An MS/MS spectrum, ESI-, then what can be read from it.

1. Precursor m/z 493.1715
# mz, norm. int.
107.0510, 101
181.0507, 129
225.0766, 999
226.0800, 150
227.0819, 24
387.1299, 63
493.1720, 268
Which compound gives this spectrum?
[M-H]- of C24H30O11; a weak lead is CC(O)C(O)(Cc1ccc(O)cc1)C(=O)OCc1ccc(OC2OC(CO)C(O)C(O)C2O)cc1 or something close to it. Estimated probability 0.58.
Structure candidates for C24H30O11 [M-H]-, most likely first: 0.33 CC(O)C(O)(Cc1ccc(O)cc1)C(=O)OCc1ccc(OC2OC(CO)C(O)C(O)C2O)cc1; 0.67 none of these
Fragment ions: 493.1720 = C24H29O11- (precursor); 387.1299 = C17H23O10-; 225.0766 = C11H13O5-; 181.0507 = C9H9O4-; 107.0510 = C7H7O-
